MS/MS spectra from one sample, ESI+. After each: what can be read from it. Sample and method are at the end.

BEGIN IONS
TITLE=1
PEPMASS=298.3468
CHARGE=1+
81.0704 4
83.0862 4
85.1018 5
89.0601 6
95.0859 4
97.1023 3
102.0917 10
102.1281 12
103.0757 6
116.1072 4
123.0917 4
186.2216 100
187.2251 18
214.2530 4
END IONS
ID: Low-mass fragments fit 102.1281 C6H16N+. Tentative formulas, best first: C20H44N+, score 0.63. It comes off at 8.7 min.

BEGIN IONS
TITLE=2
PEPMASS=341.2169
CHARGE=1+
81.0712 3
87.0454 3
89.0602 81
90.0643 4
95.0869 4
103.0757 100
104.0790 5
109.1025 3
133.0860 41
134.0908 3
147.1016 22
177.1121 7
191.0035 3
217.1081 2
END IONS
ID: [M+H]+ of C15H32O8; a weak lead is COCCOCCOCCOCCOCCOCCOCCO or something close to it. Likely class: Organooxygen compounds. Confidence 0.52. It comes off at 8.4 min.
Candidates for C15H32O8 [M+H]+, with the chance of each: 41% COCCOCCOCCOCCOCCOCCOCCO | 59% other

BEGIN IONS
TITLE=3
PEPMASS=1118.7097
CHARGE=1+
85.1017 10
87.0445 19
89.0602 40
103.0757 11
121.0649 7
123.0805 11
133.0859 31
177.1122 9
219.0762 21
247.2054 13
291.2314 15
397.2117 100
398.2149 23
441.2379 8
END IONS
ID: Low-mass fragments fit 89.0602 C4H9O2+, 87.0445 C4H7O2+, 85.1017 C6H13+. Possible markers: 89.0602 (polyethylene glycol unit). It comes off at 8.7 min.

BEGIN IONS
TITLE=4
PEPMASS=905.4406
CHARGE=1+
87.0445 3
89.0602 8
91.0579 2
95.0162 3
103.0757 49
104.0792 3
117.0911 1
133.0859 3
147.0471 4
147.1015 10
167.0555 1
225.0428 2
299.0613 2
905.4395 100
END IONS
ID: Low-mass fragments fit 89.0602 C4H9O2+, 87.0445 C4H7O2+. Possible markers: 89.0602 (polyethylene glycol unit). It comes off at 9.1 min.

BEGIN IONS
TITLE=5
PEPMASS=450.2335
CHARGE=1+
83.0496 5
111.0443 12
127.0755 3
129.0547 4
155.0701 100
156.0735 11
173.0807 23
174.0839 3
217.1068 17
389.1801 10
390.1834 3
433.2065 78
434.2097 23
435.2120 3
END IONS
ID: Losses from the precursor: NH3 to 433.2065. Likely 1,4,7,14,17,20-hexaoxacyclohexacosane-8,13,21,26-tetrone, O=C1CCCCC(=O)OCCOCCOC(=O)CCCCC(=O)OCCOCCO1 (C20H32O10, [M+NH4]+). Likely class: Carboxylic acids and derivatives. Confidence 0.74. It comes off at 9.2 min.
Candidates for C20H32O10 [M+NH4]+, with the chance of each: 74% 1,4,7,14,17,20-hexaoxacyclohexacosane-8,13,21,26-tetrone, O=C1CCCCC(=O)OCCOCCOC(=O)CCCCC(=O)OCCOCCO1 | 26% other

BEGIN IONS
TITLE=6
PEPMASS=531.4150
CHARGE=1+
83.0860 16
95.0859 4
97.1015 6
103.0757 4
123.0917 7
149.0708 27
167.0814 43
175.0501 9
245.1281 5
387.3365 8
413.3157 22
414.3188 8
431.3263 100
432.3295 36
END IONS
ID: C32H55N2O4+; most likely C32H54N2O4 as [M+H]+. No structure assigned. Confidence 0.90. It comes off at 8.6 min.

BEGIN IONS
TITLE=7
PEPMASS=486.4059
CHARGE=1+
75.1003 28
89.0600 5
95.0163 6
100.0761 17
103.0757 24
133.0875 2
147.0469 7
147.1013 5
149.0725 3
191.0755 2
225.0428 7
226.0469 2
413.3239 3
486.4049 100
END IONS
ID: Low-mass fragments fit 89.0600 C4H9O2+. Possible markers: 89.0600 (polyethylene glycol unit). It comes off at 8.6 min.

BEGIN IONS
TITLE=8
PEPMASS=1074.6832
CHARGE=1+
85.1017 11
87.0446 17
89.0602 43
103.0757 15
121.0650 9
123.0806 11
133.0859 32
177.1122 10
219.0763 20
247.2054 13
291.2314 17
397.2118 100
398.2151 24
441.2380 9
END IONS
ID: Low-mass fragments fit 89.0602 C4H9O2+, 87.0446 C4H7O2+, 85.1017 C6H13+. Possible markers: 89.0602 (polyethylene glycol unit). It comes off at 8.8 min.

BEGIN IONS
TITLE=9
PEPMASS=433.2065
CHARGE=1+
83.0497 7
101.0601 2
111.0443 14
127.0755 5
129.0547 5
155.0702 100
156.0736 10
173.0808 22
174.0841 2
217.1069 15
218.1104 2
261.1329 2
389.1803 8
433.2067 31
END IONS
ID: [M+H]+ of C20H32O10; best candidate, uncertain: 1,4,7,14,17,20-hexaoxacyclohexacosane-8,13,21,26-tetrone, O=C1CCCCC(=O)OCCOCCOC(=O)CCCCC(=O)OCCOCCO1. Likely class: Carboxylic acids and derivatives. Confidence 0.67. It comes off at 9.2 min.
Candidates for C20H32O10 [M+H]+, with the chance of each: 67% 1,4,7,14,17,20-hexaoxacyclohexacosane-8,13,21,26-tetrone, O=C1CCCCC(=O)OCCOCCOC(=O)CCCCC(=O)OCCOCCO1 | 33% other

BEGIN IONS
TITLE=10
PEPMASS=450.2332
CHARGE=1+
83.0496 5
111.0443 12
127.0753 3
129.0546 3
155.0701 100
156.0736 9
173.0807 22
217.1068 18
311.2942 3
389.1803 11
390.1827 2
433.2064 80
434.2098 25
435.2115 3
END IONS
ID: Losses from the precursor: NH3 to 433.2064. Likely 1,4,7,14,17,20-hexaoxacyclohexacosane-8,13,21,26-tetrone, O=C1CCCCC(=O)OCCOCCOC(=O)CCCCC(=O)OCCOCCO1 (C20H32O10, [M+NH4]+). Likely class: Carboxylic acids and derivatives. Confidence 0.74. It comes off at 8.6 min.
Candidates for C20H32O10 [M+NH4]+, with the chance of each: 74% 1,4,7,14,17,20-hexaoxacyclohexacosane-8,13,21,26-tetrone, O=C1CCCCC(=O)OCCOCCOC(=O)CCCCC(=O)OCCOCCO1 | 26% other

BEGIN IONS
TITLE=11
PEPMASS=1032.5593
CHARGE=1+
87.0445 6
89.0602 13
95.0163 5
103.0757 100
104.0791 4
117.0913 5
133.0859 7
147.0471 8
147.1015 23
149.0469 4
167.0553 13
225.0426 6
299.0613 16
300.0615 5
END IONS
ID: Low-mass fragments fit 89.0602 C4H9O2+, 87.0445 C4H7O2+. It comes off at 9.0 min.

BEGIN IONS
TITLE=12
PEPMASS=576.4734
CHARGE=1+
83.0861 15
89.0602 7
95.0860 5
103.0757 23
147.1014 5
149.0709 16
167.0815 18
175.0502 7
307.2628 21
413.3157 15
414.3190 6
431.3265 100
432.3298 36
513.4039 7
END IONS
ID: Low-mass fragments fit 95.0860 C7H11+, 89.0602 C4H9O2+, 83.0861 C6H11+. It comes off at 8.3 min.

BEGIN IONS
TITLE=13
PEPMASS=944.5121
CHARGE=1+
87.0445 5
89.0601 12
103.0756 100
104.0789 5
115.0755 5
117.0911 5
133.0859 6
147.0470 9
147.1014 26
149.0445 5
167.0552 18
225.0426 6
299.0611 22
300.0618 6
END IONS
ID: Low-mass fragments fit 89.0601 C4H9O2+, 87.0445 C4H7O2+. It comes off at 9.1 min.

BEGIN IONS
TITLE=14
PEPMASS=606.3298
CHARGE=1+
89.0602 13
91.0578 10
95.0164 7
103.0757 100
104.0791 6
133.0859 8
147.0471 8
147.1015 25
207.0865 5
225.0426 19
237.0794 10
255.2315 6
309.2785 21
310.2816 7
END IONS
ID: Low-mass fragments fit 89.0602 C4H9O2+. Tentative formulas, best first: C29H52NO10S+, score 0.13. It comes off at 8.8 min.

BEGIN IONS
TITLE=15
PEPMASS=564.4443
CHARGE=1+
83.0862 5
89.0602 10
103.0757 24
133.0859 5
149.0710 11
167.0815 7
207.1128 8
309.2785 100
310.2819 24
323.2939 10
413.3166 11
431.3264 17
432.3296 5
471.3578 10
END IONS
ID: [M+NH4]+ of C30H58O8; a weak lead is CCCCCCCCC=CCCCCCCCC(=O)OCCOCCOCCOCCOCCOCCO or something close to it. Confidence 0.51. It comes off at 8.4 min.
Candidates for C30H58O8 [M+NH4]+, with the chance of each: 18% CCCCCCCCC=CCCCCCCCC(=O)OCCOCCOCCOCCOCCOCCO | 82% other

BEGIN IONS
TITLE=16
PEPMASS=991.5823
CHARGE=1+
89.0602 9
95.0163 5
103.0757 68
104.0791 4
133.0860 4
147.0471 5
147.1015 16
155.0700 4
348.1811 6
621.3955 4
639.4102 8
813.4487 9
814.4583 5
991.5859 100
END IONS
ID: Low-mass fragments fit 89.0602 C4H9O2+. It comes off at 8.9 min.

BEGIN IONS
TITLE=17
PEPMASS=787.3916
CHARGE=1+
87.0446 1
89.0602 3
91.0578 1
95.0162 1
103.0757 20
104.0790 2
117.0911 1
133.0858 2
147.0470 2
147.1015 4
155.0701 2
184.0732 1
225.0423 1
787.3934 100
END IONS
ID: Low-mass fragments fit 89.0602 C4H9O2+, 87.0446 C4H7O2+. Possible markers: 89.0602 (polyethylene glycol unit). It comes off at 8.5 min.

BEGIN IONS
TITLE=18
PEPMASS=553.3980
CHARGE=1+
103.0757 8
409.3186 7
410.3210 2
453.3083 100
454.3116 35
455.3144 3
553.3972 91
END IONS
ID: C32H54N2NaO4+; most likely C32H54N2O4 as [M+Na]+. No structure assigned. Another ion of the same compound would help confirm this. Confidence 0.84. It comes off at 8.4 min.

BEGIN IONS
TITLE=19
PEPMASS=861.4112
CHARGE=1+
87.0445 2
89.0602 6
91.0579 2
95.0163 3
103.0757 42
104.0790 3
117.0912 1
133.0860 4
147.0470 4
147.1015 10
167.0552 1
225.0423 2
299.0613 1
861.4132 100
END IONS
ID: Low-mass fragments fit 89.0602 C4H9O2+, 87.0445 C4H7O2+. It comes off at 9.2 min.

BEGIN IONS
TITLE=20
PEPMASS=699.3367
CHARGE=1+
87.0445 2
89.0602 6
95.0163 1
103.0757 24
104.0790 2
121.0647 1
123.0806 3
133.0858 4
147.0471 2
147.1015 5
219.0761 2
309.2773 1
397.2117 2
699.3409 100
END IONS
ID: Low-mass fragments fit 89.0602 C4H9O2+, 87.0445 C4H7O2+. Possible markers: 89.0602 (polyethylene glycol unit). It comes off at 8.6 min.

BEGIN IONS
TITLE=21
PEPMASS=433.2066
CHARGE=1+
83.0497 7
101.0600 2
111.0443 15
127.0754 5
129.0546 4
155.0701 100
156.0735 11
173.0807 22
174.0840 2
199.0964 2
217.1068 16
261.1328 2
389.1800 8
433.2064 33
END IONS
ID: [M+H]+ of C20H32O10; best candidate, uncertain: 1,4,7,14,17,20-hexaoxacyclohexacosane-8,13,21,26-tetrone, O=C1CCCCC(=O)OCCOCCOC(=O)CCCCC(=O)OCCOCCO1. Likely class: Carboxylic acids and derivatives. Confidence 0.67. It comes off at 8.5 min.
Candidates for C20H32O10 [M+H]+, with the chance of each: 67% 1,4,7,14,17,20-hexaoxacyclohexacosane-8,13,21,26-tetrone, O=C1CCCCC(=O)OCCOCCOC(=O)CCCCC(=O)OCCOCCO1 | 33% other

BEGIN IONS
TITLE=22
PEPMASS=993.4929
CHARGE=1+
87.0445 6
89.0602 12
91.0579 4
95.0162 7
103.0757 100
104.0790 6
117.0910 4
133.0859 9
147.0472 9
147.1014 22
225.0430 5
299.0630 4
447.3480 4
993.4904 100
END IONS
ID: Low-mass fragments fit 89.0602 C4H9O2+, 87.0445 C4H7O2+. It comes off at 9.1 min.

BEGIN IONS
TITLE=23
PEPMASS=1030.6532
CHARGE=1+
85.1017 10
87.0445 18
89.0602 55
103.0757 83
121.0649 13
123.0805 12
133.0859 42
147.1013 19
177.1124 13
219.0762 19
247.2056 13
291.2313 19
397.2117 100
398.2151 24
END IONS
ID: Low-mass fragments fit 89.0602 C4H9O2+, 87.0445 C4H7O2+, 85.1017 C6H13+. Possible markers: 89.0602 (polyethylene glycol unit). It comes off at 8.9 min.

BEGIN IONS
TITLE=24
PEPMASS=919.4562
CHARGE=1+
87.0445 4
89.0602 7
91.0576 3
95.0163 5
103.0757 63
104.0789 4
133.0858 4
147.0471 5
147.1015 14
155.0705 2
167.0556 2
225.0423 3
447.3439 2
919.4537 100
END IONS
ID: Low-mass fragments fit 89.0602 C4H9O2+, 87.0445 C4H7O2+. It comes off at 8.9 min.

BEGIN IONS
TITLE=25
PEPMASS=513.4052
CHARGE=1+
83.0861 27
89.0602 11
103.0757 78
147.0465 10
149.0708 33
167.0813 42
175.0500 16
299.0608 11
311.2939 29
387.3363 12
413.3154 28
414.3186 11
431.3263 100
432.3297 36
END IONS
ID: Tentative composition C32H53N2O3+. Confidence 0.60. It comes off at 8.6 min.

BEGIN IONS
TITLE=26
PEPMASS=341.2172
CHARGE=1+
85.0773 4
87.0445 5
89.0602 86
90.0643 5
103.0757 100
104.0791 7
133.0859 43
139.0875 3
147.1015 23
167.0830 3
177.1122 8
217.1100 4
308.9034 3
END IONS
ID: [M+H]+ of C15H32O8; a weak lead is COCCOCCOCCOCCOCCOCCOCCO or something close to it. Likely class: Organooxygen compounds. Confidence 0.52. It comes off at 8.9 min.
Candidates for C15H32O8 [M+H]+, with the chance of each: 41% COCCOCCOCCOCCOCCOCCOCCO | 59% other

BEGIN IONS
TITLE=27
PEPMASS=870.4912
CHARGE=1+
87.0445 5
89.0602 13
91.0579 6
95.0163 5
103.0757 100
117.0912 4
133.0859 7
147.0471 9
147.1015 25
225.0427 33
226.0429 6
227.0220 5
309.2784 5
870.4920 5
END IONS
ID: Low-mass fragments fit 89.0602 C4H9O2+, 87.0445 C4H7O2+. It comes off at 8.3 min.

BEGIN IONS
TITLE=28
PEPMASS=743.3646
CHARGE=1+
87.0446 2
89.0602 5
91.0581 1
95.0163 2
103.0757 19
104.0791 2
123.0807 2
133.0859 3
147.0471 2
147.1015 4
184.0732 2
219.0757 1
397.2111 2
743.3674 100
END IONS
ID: Low-mass fragments fit 89.0602 C4H9O2+, 87.0446 C4H7O2+. Possible markers: 89.0602 (polyethylene glycol unit). It comes off at 8.5 min.

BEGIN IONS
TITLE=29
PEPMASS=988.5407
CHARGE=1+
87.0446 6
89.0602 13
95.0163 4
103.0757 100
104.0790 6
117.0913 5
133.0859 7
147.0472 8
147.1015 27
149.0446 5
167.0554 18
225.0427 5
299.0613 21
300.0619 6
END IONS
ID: Low-mass fragments fit 89.0602 C4H9O2+, 87.0446 C4H7O2+. It comes off at 9.0 min.

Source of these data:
Organism or sample type: Homo sapiens
Mass spectrometer: Q Exactive
Study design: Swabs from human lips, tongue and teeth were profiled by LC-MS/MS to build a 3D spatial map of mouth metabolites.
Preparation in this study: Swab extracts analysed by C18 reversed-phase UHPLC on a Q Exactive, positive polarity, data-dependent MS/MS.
Material: mouth swab
Method: C18 RP-UHPLC, Q Exactive, positive mode
Data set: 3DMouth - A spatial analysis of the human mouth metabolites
